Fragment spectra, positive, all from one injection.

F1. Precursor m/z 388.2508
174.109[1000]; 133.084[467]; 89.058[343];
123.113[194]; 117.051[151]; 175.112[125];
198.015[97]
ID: Composition C16H38NO9+; not identified further. A better scan would help confirm this. Some main peaks are unassigned, so the spectrum may be mixed. Eluted at 2.9 min.

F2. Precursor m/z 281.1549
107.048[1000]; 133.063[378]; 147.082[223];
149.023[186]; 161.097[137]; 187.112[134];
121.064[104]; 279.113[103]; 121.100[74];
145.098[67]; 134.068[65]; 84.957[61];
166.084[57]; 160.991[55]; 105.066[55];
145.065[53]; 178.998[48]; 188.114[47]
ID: Best ion formula, uncertain: C19H21O2+. Estimated probability 0.70. Eluted at 3.9 min.
Annotated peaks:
  m/z 187.112 C13H15O+ (loss of C6H6O)
  m/z 161.097 C11H13O+
  m/z 147.082 C10H11O+
  m/z 145.065 C10H9O+
  m/z 133.063 C9H9O+
  m/z 121.100 C9H13+
  m/z 121.064 C8H9O+
  m/z 107.048 C7H7O+

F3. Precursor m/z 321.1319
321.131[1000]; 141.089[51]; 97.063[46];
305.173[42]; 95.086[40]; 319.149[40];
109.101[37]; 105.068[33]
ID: Best ion formula, uncertain: C15H22NaO6+. Estimated probability 0.68. Eluted at 4.0 min.
Annotated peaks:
  m/z 321.131 C15H22NaO6+ (precursor)
  m/z 141.089 C6H14NaO2+
  m/z 109.101 C8H13+
  m/z 95.086 C7H11+
Possible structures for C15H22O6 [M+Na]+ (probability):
  Rhytismatone B, CCCCCCCC(O)=C1C(=O)CC(C(=O)OC)OC1=O: 14%
  C=CCC(CC(=C)C(=O)OC)(C(=O)OCC)C(=O)OCC: 5%
  none of these: 81%

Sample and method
Organism or sample type: Homo sapiens
MS platform: maXis
Clinical group: pregnant
Method: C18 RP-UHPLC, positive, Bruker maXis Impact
Material: rectal swab
Treatment: before probiotic supplement
Study: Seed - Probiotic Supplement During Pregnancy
